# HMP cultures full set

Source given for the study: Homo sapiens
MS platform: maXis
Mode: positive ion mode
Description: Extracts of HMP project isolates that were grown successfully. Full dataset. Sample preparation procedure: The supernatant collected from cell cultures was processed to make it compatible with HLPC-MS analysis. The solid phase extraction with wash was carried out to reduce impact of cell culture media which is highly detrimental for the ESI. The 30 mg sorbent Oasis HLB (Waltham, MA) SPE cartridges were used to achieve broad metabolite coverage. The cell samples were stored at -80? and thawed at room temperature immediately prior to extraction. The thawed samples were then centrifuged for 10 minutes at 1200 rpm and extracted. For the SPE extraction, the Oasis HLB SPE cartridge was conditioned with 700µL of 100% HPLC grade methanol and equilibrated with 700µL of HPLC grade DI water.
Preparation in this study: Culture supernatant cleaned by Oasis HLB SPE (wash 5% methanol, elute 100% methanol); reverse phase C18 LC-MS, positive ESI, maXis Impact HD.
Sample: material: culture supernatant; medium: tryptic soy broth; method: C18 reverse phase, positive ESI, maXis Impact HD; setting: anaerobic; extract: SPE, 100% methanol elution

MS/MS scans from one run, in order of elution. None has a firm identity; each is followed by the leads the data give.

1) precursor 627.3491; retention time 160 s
strong (>30%): 627.350 [precursor] 384.225 383.231 [C23H31N2O3+] 229.154 [C11H21N2O3+] 155.080 [C7H11N2O2+] 127.084
medium (5-30%): 511.208 [C25H29N5O7+•] 245.125 229.122 [C15H17O2+] 217.134 [C13H17N2O+]
What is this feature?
Tentatively Isoleucine, L-prolyl-phenylalanyl-prolylglycyl-prolyl-, CCC(C)C(NC(=O)C1CCCN1C(=O)CNC(=O)C1CCCN1C(=O)C(Cc1ccccc1)NC(=O)C1CCCN1)C(=O)O or a related isomer (C32H46N6O7, [M+H]+). Confidence 0.51.
Chance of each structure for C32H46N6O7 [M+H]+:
51% Isoleucine, L-prolyl-phenylalanyl-prolylglycyl-prolyl-, CCC(C)C(NC(=O)C1CCCN1C(=O)CNC(=O)C1CCCN1C(=O)C(Cc1ccccc1)NC(=O)C1CCCN1)C(=O)O
49% something else

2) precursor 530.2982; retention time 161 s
strong (>30%): 229.153 [C11H21N2O3+]
medium (5-30%): 530.293 [precursor] 377.225 371.213 [C25H27N2O+] 344.973 274.155 [C15H20N3O2+] 230.148 [C10H20N3O3+] 155.081 [C7H11N2O2+] 128.089 127.085
Identity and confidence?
Ion C27H40N5O6+, likely [M+H]+ of C27H39N5O6; structure open. This scan alone may not settle the call. Confidence 0.73.
Chance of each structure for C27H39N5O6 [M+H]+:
15% CCC(C)C(NC(=O)C1CCCN1C(=O)C(Cc1ccccc1)NC(=O)C1CCCN1C(=O)CN)C(=O)O
4% CC(C)CC(NC(=O)C1CCCN1C(=O)C(Cc1ccccc1)NC(=O)C1CCCN1C(=O)CN)C(=O)O
3% CCC(C)C(NC(=O)C1CCCN1C(=O)CNC(=O)C1CCCN1C(=O)C(N)Cc1ccccc1)C(=O)O
78% something else

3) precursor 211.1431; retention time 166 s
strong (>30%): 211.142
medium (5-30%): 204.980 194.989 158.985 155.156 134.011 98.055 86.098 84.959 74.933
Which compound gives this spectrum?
The ion is C11H19N2O2+. This scan alone may not settle the call.

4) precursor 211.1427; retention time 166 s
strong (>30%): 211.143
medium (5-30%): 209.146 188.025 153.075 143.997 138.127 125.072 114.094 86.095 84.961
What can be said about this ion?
The ion is C11H19N2O2+. This scan alone may not settle the call.

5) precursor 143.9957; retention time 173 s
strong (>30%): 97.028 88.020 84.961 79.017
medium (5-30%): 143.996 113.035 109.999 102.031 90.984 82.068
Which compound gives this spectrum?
Low-mass fragments fit 79.017 C5H3O+.

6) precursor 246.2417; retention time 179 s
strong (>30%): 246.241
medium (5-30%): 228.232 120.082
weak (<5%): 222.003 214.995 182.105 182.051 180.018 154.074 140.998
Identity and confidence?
Ion formula probably C14H32NO2+. This scan alone may not settle the call.

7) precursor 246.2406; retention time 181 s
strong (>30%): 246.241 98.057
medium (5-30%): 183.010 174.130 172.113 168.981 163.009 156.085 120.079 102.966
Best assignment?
Ion formula probably C14H32NO2+. This scan alone may not settle the call.

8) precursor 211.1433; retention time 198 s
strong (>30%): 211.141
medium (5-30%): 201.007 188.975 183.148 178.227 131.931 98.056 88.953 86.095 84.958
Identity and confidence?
Neutral losses: CO to 183.148. Low-mass fragments fit 86.095 C5H12N+.

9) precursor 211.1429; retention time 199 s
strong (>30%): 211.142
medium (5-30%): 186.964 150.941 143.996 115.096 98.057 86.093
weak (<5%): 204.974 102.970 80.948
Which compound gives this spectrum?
The ion is C11H19N2O2+. This scan alone may not settle the call.

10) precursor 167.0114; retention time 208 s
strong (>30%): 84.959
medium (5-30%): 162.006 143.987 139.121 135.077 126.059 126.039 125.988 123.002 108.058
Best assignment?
Reads as inorganic or metal-containing ion. This scan alone may not settle the call. Confidence 0.73.

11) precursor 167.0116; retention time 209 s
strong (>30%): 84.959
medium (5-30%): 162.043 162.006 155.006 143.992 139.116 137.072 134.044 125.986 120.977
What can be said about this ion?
Reads as inorganic or metal-containing ion. Confidence 0.80.

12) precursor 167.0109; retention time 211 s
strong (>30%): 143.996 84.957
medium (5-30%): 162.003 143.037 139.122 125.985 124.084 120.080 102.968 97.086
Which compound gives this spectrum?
Reads as inorganic or metal-containing ion. This scan alone may not settle the call. Confidence 0.56.

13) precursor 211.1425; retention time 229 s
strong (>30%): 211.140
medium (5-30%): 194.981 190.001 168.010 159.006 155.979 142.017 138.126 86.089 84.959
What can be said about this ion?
Not annotated.

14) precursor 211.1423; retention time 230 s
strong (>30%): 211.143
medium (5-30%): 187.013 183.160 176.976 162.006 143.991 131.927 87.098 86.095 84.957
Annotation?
The ion is C11H19N2O2+. This scan alone may not settle the call.

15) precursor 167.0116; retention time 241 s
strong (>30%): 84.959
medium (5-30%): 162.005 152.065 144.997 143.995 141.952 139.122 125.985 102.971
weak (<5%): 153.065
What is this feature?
Reads as inorganic or metal-containing ion. Confidence 0.80.
